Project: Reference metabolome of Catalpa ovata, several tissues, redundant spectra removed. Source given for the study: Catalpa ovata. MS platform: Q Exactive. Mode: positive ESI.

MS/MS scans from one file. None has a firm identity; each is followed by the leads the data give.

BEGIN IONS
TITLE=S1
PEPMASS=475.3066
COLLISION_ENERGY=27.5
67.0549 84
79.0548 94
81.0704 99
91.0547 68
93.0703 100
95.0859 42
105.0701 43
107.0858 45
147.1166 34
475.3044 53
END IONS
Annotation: Ion formula probably C28H43O6+.
Annotated peaks: 67.0549: C5H7+; 79.0548: C6H7+; 81.0704: C6H9+; 91.0547: C7H7+; 93.0703: C7H9+; 95.0859: C7H11+; 105.0701: C8H9+; 107.0858: C8H11+; 147.1166: C11H15+; 475.3044: C28H43O6+ precursor

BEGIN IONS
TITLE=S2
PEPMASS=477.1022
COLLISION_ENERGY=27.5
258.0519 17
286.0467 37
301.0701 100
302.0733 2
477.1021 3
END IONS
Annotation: Tentatively Chrysoeriol glucuronide, COc1cc(-c2cc(=O)c3c(O)cc(OC4OC(C(=O)O)C(O)C(O)C4O)cc3o2)ccc1O or a related isomer (C22H20O12, [M+H]+). Likely class: Flavonoids.
Annotated peaks: 258.0519: C14H10O5+•; 286.0467: C15H10O6+•; 301.0701: C16H13O6+ (loss of C6H8O6); 477.1021: C22H21O12+ precursor
Candidates for C22H20O12 [M+H]+, with the chance of each: 26% Chrysoeriol glucuronide, COc1cc(-c2cc(=O)c3c(O)cc(OC4OC(C(=O)O)C(O)C(O)C4O)cc3o2)ccc1O; 17% Diosmetin 7-glucuronide, COc1ccc(-c2cc(=O)c3c(O)cc(OC4OC(C(=O)O)C(O)C(O)C4O)cc3o2)cc1O; 57% other

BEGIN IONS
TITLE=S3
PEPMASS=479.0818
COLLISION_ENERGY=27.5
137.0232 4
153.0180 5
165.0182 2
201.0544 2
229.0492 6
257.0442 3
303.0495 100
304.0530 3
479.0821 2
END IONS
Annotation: Tentatively O=C(O)C1OC(Oc2cc(O)c3c(=O)cc(-c4ccc(O)c(O)c4)oc3c2O)C(O)C(O)C1O or a related isomer (C21H18O13, [M+H]+). Likely class: Flavonoids.
Annotated peaks: 137.0232: C7H5O3+; 153.0180: C7H5O4+; 229.0492: C13H9O4+; 303.0495: C15H11O7+ (loss of C6H8O6); 479.0821: C21H19O13+ precursor

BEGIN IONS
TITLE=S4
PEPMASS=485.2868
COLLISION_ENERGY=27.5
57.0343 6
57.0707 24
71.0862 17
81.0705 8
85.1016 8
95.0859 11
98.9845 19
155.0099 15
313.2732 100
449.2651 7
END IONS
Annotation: Tentatively the lipid LPG 16:0 (C22H45O9P, [M+H]+).
Annotated peaks: 57.0343: C3H5O+; 57.0707: C4H9+; 71.0862: C5H11+; 81.0705: C6H9+; 85.1016: C6H13+; 95.0859: C7H11+; 98.9845: H4O4P+; 155.0099: C3H8O5P+; 313.2732: C19H37O3+ (loss of C3H9O6P); 449.2651: C22H42O7P+ (loss of 2 H2O)

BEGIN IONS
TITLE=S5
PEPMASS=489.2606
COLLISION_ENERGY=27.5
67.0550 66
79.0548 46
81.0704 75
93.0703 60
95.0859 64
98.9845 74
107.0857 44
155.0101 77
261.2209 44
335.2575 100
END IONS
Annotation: Ion formula probably C24H42O8P+.
Annotated peaks: 67.0550: C5H7+; 79.0548: C6H7+; 81.0704: C6H9+; 93.0703: C7H9+; 95.0859: C7H11+; 98.9845: H4O4P+; 107.0857: C8H11+; 155.0101: C3H8O5P+; 261.2209: C18H29O+; 335.2575: C21H35O3+ (loss of C3H7O5P)

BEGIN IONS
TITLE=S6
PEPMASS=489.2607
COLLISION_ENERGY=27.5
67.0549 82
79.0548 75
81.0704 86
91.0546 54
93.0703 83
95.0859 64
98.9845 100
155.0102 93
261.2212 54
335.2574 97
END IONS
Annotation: Ion formula probably C24H42O8P+.
Annotated peaks: 67.0549: C5H7+; 79.0548: C6H7+; 81.0704: C6H9+; 91.0546: C7H7+; 93.0703: C7H9+; 95.0859: C7H11+; 98.9845: H4O4P+; 155.0102: C3H8O5P+; 261.2212: C18H29O+; 335.2574: C21H35O3+ (loss of C3H7O5P)

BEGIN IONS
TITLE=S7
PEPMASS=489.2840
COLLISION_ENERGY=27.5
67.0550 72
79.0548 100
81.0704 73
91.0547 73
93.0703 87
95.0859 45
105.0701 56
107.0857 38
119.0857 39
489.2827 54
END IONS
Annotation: Ion formula probably C28H41O7+.
Annotated peaks: 67.0550: C5H7+; 79.0548: C6H7+; 81.0704: C6H9+; 91.0547: C7H7+; 93.0703: C7H9+; 95.0859: C7H11+; 105.0701: C8H9+; 107.0857: C8H11+; 119.0857: C9H11+; 489.2827: C28H41O7+ precursor

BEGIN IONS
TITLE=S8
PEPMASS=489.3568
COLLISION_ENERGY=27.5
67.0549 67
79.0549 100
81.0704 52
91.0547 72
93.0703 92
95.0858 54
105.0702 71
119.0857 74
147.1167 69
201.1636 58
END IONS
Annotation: C30H49O5+; most likely C30H48O5 as [M+H]+. No structure assigned.
Annotated peaks: 67.0549: C5H7+; 79.0549: C6H7+; 81.0704: C6H9+; 91.0547: C7H7+; 93.0703: C7H9+; 95.0858: C7H11+; 105.0702: C8H9+; 119.0857: C9H11+; 147.1167: C11H15+; 201.1636: C15H21+

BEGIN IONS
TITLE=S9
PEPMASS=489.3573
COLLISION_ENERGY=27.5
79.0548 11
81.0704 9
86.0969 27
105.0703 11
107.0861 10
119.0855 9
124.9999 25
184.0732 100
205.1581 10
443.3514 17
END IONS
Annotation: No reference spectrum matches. No confident formula. Low-mass fragments fit 119.0855 C9H11+, 107.0861 C8H11+, 105.0703 C8H9+, 86.0969 C5H12N+, 81.0704 C6H9+.

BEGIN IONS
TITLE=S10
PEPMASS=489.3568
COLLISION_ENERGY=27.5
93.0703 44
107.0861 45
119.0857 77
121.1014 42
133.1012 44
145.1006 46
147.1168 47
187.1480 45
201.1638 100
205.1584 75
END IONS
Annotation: C30H49O5+; most likely C30H48O5 as [M+H]+. No structure assigned. Likely class: Prenol lipids.
Annotated peaks: 93.0703: C7H9+; 107.0861: C8H11+; 119.0857: C9H11+; 121.1014: C9H13+; 133.1012: C10H13+; 145.1006: C11H13+; 147.1168: C11H15+; 187.1480: C14H19+; 201.1638: C15H21+; 205.1584: C14H21O+
Candidates for C30H48O5 [M+H]+, with the chance of each: 11% euscaphic acid, CC1CCC2(C(=O)O)CCC3(C)C(=CCC4C5(C)CC(O)C(O)C(C)(C)C5CCC43C)C2C1(C)O; 9% Asiatic Acid, CC1CCC2(C(=O)O)CCC3(C)C(=CCC4C5(C)CC(O)C(O)C(C)(CO)C5CCC43C)C2C1C; 5% CC1CC(C(=O)O)C2CCC3(C)C(=CCC4C5(C)CC(O)C(O)C(C)(CO)C5CCC43C)C2C1C; 3% CC1CCC2(C(=O)O)CCC3(C)C(=CCC4C5(C)CCC(O)(O)C(C)(CO)C5CCC43C)C2C1C; 3% arjunic acid, CC1(C)CCC2(C(=O)O)CCC3(C)C(=CCC4C5(C)CC(O)C(O)C(C)(C)C5CCC43C)C2C1O; 69% other

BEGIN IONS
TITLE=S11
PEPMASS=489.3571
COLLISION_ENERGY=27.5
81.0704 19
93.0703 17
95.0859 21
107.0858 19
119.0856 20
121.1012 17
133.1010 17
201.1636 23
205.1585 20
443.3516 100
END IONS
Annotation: Tentatively Asiatic Acid, CC1CCC2(C(=O)O)CCC3(C)C(=CCC4C5(C)CC(O)C(O)C(C)(CO)C5CCC43C)C2C1C or a related isomer (C30H48O5, [M+H]+). Likely class: Prenol lipids.
Annotated peaks: 81.0704: C6H9+; 93.0703: C7H9+; 95.0859: C7H11+; 107.0858: C8H11+; 119.0856: C9H11+; 121.1012: C9H13+; 133.1010: C10H13+; 201.1636: C15H21+; 205.1585: C14H21O+; 443.3516: C29H47O3+ (loss of CH2O2)
Candidates for C30H48O5 [M+H]+, with the chance of each: 27% Asiatic Acid, CC1CCC2(C(=O)O)CCC3(C)C(=CCC4C5(C)CC(O)C(O)C(C)(CO)C5CCC43C)C2C1C; 22% bayogenin, CC1(C)CCC2(C(=O)O)CCC3(C)C(=CCC4C5(C)CC(O)C(O)C(C)(CO)C5CCC43C)C2C1; 17% euscaphic acid, CC1CCC2(C(=O)O)CCC3(C)C(=CCC4C5(C)CC(O)C(O)C(C)(C)C5CCC43C)C2C1(C)O; 4% CC1C(O)CC2(C(=O)O)CCC3(C)C(=CCC4C5(C)CC(O)C(O)C(C)(C)C5CCC43C)C2C1C; 30% other

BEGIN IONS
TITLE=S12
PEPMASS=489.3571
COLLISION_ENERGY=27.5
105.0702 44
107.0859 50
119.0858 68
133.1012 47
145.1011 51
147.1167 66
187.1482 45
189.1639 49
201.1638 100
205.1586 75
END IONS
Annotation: C30H49O5+; most likely C30H48O5 as [M+H]+. No structure assigned. Likely class: Prenol lipids.
Annotated peaks: 105.0702: C8H9+; 107.0859: C8H11+; 119.0858: C9H11+; 133.1012: C10H13+; 145.1011: C11H13+; 147.1167: C11H15+; 187.1482: C14H19+; 189.1639: C14H21+; 201.1638: C15H21+; 205.1586: C14H21O+
Candidates for C30H48O5 [M+H]+, with the chance of each: 11% euscaphic acid, CC1CCC2(C(=O)O)CCC3(C)C(=CCC4C5(C)CC(O)C(O)C(C)(C)C5CCC43C)C2C1(C)O; 9% Asiatic Acid, CC1CCC2(C(=O)O)CCC3(C)C(=CCC4C5(C)CC(O)C(O)C(C)(CO)C5CCC43C)C2C1C; 5% CC1CC(C(=O)O)C2CCC3(C)C(=CCC4C5(C)CC(O)C(O)C(C)(CO)C5CCC43C)C2C1C; 3% CC1CCC2(C(=O)O)CCC3(C)C(=CCC4C5(C)CCC(O)(O)C(C)(CO)C5CCC43C)C2C1C; 3% arjunic acid, CC1(C)CCC2(C(=O)O)CCC3(C)C(=CCC4C5(C)CC(O)C(O)C(C)(C)C5CCC43C)C2C1O; 69% other

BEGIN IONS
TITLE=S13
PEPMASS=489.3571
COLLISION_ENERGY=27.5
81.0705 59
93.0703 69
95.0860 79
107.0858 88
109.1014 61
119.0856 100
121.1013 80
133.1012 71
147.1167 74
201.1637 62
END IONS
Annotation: C30H49O5+; most likely C30H48O5 as [M+H]+. No structure assigned. Likely class: Prenol lipids.
Annotated peaks: 81.0705: C6H9+; 93.0703: C7H9+; 95.0860: C7H11+; 107.0858: C8H11+; 109.1014: C8H13+; 119.0856: C9H11+; 121.1013: C9H13+; 133.1012: C10H13+; 147.1167: C11H15+; 201.1637: C15H21+
Candidates for C30H48O5 [M+H]+, with the chance of each: 11% euscaphic acid, CC1CCC2(C(=O)O)CCC3(C)C(=CCC4C5(C)CC(O)C(O)C(C)(C)C5CCC43C)C2C1(C)O; 9% Asiatic Acid, CC1CCC2(C(=O)O)CCC3(C)C(=CCC4C5(C)CC(O)C(O)C(C)(CO)C5CCC43C)C2C1C; 5% CC1CC(C(=O)O)C2CCC3(C)C(=CCC4C5(C)CC(O)C(O)C(C)(CO)C5CCC43C)C2C1C; 3% CC1CCC2(C(=O)O)CCC3(C)C(=CCC4C5(C)CCC(O)(O)C(C)(CO)C5CCC43C)C2C1C; 3% arjunic acid, CC1(C)CCC2(C(=O)O)CCC3(C)C(=CCC4C5(C)CC(O)C(O)C(C)(C)C5CCC43C)C2C1O; 69% other

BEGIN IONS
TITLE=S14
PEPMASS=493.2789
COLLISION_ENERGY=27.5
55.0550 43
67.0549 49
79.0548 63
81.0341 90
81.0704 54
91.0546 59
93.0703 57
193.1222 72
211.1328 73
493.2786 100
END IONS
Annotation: Ion formula probably C27H41O8+.
Annotated peaks: 55.0550: C4H7+; 67.0549: C5H7+; 79.0548: C6H7+; 81.0341: C5H5O+; 81.0704: C6H9+; 91.0546: C7H7+; 93.0703: C7H9+; 193.1222: C12H17O2+; 211.1328: C12H19O3+; 493.2786: C27H41O8+ precursor

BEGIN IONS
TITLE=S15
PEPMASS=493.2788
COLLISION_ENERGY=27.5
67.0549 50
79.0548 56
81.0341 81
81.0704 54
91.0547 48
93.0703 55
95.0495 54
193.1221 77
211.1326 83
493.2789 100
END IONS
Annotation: Ion formula probably C27H41O8+.
Annotated peaks: 67.0549: C5H7+; 79.0548: C6H7+; 81.0341: C5H5O+; 81.0704: C6H9+; 91.0547: C7H7+; 93.0703: C7H9+; 95.0495: C6H7O+; 193.1221: C12H17O2+; 211.1326: C12H19O3+; 493.2789: C27H41O8+ precursor

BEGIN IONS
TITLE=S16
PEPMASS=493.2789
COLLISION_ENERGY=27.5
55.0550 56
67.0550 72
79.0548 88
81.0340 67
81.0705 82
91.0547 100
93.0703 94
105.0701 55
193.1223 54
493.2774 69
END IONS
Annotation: Ion formula probably C27H41O8+.
Annotated peaks: 55.0550: C4H7+; 67.0550: C5H7+; 79.0548: C6H7+; 81.0340: C5H5O+; 81.0705: C6H9+; 91.0547: C7H7+; 93.0703: C7H9+; 105.0701: C8H9+; 193.1223: C12H17O2+; 493.2774: C27H41O8+ precursor

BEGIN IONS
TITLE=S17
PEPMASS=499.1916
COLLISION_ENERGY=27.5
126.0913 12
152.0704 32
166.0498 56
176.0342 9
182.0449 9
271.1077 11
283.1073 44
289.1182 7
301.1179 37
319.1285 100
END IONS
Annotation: C22H31N2O11+; most likely C22H30N2O11 as [M+H]+. No structure assigned.
Annotated peaks: 126.0913: C7H12NO+; 152.0704: C8H10NO2+; 166.0498: C8H8NO3+; 176.0342: C9H6NO3+; 182.0449: C8H8NO4+; 271.1077: C15H15N2O3+; 289.1182: C15H17N2O4+; 301.1179: C16H17N2O4+ (loss of C6H14O7); 319.1285: C16H19N2O5+ (loss of C6H12O6)

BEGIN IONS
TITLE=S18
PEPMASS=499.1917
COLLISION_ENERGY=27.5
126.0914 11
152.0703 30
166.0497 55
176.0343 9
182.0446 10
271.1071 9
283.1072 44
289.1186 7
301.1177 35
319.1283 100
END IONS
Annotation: C22H31N2O11+; most likely C22H30N2O11 as [M+H]+. No structure assigned.
Annotated peaks: 126.0914: C7H12NO+; 152.0703: C8H10NO2+; 166.0497: C8H8NO3+; 176.0343: C9H6NO3+; 182.0446: C8H8NO4+; 271.1071: C15H15N2O3+; 289.1186: C15H17N2O4+; 301.1177: C16H17N2O4+ (loss of C6H14O7); 319.1283: C16H19N2O5+ (loss of C6H12O6)

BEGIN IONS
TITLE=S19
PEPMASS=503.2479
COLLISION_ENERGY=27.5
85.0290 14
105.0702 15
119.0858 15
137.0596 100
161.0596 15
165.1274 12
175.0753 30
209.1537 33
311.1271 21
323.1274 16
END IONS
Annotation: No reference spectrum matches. No confident formula. Low-mass fragments fit 165.1274 C11H17O+, 119.0858 C9H11+, 105.0702 C8H9+, 85.0290 C4H5O2+.

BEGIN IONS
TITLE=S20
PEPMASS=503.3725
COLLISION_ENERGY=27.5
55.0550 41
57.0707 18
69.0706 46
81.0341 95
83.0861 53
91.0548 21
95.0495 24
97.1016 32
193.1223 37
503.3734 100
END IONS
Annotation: Ion formula probably C31H51O5+.
Annotated peaks: 55.0550: C4H7+; 57.0707: C4H9+; 69.0706: C5H9+; 81.0341: C5H5O+; 83.0861: C6H11+; 91.0548: C7H7+; 95.0495: C6H7O+; 97.1016: C7H13+; 193.1223: C12H17O2+; 503.3734: C31H51O5+ precursor

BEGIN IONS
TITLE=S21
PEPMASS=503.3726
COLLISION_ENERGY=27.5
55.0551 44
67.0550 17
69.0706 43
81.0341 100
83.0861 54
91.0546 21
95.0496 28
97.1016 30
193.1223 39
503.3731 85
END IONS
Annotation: Ion formula probably C31H51O5+.
Annotated peaks: 55.0551: C4H7+; 67.0550: C5H7+; 69.0706: C5H9+; 81.0341: C5H5O+; 83.0861: C6H11+; 91.0546: C7H7+; 95.0496: C6H7O+; 97.1016: C7H13+; 193.1223: C12H17O2+; 503.3731: C31H51O5+ precursor

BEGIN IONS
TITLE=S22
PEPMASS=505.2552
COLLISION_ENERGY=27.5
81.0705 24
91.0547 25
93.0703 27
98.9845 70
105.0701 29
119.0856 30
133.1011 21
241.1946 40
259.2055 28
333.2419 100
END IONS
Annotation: Probably LPG 18:4, C24H41O9P, as [M+H]+.
Annotated peaks: 81.0705: C6H9+; 91.0547: C7H7+; 93.0703: C7H9+; 98.9845: H4O4P+; 105.0701: C8H9+; 119.0856: C9H11+; 133.1011: C10H13+; 241.1946: C18H25+; 259.2055: C18H27O+; 333.2419: C21H33O3+ (loss of C3H9O6P)

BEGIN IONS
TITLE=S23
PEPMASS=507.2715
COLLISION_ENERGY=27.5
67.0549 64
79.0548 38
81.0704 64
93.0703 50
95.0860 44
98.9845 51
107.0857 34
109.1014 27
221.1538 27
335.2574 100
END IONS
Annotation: Probably LPG 18:3, C24H43O9P, as [M+H]+.
Annotated peaks: 67.0549: C5H7+; 79.0548: C6H7+; 81.0704: C6H9+; 93.0703: C7H9+; 95.0860: C7H11+; 98.9845: H4O4P+; 107.0857: C8H11+; 109.1014: C8H13+; 221.1538: C14H21O2+; 335.2574: C21H35O3+ (loss of C3H9O6P)

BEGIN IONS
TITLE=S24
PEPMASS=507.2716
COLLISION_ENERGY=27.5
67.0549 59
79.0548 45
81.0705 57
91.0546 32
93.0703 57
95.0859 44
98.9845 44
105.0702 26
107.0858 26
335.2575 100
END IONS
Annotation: Probably LPG 18:3, C24H43O9P, as [M+H]+.
Annotated peaks: 67.0549: C5H7+; 79.0548: C6H7+; 81.0705: C6H9+; 91.0546: C7H7+; 93.0703: C7H9+; 95.0859: C7H11+; 98.9845: H4O4P+; 105.0702: C8H9+; 107.0858: C8H11+; 335.2575: C21H35O3+ (loss of C3H9O6P)

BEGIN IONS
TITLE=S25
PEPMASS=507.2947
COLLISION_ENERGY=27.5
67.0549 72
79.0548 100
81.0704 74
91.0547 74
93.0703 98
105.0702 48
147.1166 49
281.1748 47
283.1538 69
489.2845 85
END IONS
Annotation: Ion formula probably C28H43O8+.
Annotated peaks: 67.0549: C5H7+; 79.0548: C6H7+; 81.0704: C6H9+; 91.0547: C7H7+; 93.0703: C7H9+; 105.0702: C8H9+; 147.1166: C11H15+; 281.1748: C16H25O4+; 283.1538: C15H23O5+; 489.2845: C28H41O7+ (loss of H2O)

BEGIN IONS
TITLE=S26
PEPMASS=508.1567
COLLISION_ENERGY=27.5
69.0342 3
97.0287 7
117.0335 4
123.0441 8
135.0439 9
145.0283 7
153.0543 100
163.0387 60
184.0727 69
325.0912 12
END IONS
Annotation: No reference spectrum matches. Tentative formulas, best first: C25H27NNaO9+ (93% of fragment height). Low-mass fragments fit 153.0543 C8H9O3+, 123.0441 C7H7O2+, 97.0287 C5H5O2+.

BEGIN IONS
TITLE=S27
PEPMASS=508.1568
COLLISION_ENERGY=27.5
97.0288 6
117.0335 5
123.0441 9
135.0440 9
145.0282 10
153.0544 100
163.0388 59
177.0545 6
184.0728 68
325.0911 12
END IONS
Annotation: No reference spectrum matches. Tentative formulas, best first: C25H27NNaO9+ (92% of fragment height). Low-mass fragments fit 153.0544 C8H9O3+, 123.0441 C7H7O2+, 97.0288 C5H5O2+.

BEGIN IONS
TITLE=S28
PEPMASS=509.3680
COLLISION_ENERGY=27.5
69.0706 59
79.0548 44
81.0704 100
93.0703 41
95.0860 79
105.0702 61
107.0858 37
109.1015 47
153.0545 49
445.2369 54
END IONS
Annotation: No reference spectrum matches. Tentative formulas, best first: C26H53O9+ (66% of fragment height). If right, neutral C26H52O9, [M+H]+. If C26H53O9+: main product ions: 153.0545 C8H9O3+, 109.1015 C8H13+, 107.0858 C8H11+, 105.0702 C8H9+, 95.0860 C7H11+, 93.0703 C7H9+, 81.0704 C6H9+, 79.0548 C6H7+, 69.0706 C5H9+.

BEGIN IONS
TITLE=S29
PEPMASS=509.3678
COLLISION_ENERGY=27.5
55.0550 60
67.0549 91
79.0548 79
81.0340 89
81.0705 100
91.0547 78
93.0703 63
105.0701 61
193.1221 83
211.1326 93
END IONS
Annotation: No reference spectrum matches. No confident formula. Low-mass fragments fit 105.0701 C8H9+, 93.0703 C7H9+, 91.0547 C7H7+, 81.0705 C6H9+, 81.0340 C5H5O+. Commonly read as 91.0547 (benzyl or tropylium), though other structures fit.

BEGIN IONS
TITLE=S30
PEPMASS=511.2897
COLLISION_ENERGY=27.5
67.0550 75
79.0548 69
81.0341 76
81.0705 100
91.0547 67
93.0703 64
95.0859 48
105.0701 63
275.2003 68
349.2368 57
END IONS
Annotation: Ion formula probably C27H43O9+.
Annotated peaks: 67.0550: C5H7+; 79.0548: C6H7+; 81.0341: C5H5O+; 81.0705: C6H9+; 91.0547: C7H7+; 93.0703: C7H9+; 95.0859: C7H11+; 105.0701: C8H9+; 275.2003: C18H27O2+; 349.2368: C21H33O4+ (loss of C6H10O5)

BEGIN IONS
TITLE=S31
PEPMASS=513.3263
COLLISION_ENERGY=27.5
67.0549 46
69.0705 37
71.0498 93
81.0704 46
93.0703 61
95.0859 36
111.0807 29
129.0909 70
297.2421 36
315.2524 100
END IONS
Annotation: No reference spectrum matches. No confident formula. Low-mass fragments fit 129.0909 C7H13O2+, 111.0807 C7H11O+, 95.0859 C7H11+, 93.0703 C7H9+, 81.0704 C6H9+.

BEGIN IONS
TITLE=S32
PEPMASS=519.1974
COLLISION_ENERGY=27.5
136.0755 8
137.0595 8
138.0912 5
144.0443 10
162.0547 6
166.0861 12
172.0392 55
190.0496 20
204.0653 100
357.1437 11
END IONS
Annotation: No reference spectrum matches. Tentative formulas, best first: C26H35N2O5S2+ (94% of fragment height); C25H31N2O10+ (94% of fragment height). Low-mass fragments fit 136.0755 C8H10NO+.

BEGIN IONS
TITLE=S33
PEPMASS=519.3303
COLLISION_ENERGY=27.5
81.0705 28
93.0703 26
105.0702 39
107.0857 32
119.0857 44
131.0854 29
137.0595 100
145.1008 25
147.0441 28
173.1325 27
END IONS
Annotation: Ion formula probably C30H47O7+.
Annotated peaks: 81.0705: C6H9+; 93.0703: C7H9+; 105.0702: C8H9+; 107.0857: C8H11+; 119.0857: C9H11+; 131.0854: C10H11+; 137.0595: C8H9O2+; 145.1008: C11H13+; 147.0441: C9H7O2+; 173.1325: C13H17+

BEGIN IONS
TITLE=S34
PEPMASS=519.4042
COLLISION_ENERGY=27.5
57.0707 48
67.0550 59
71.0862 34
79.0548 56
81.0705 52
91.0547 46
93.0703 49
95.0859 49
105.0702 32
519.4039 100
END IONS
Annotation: Ion formula probably C32H55O5+.
Annotated peaks: 57.0707: C4H9+; 67.0550: C5H7+; 71.0862: C5H11+; 79.0548: C6H7+; 81.0705: C6H9+; 91.0547: C7H7+; 93.0703: C7H9+; 95.0859: C7H11+; 105.0702: C8H9+; 519.4039: C32H55O5+ precursor
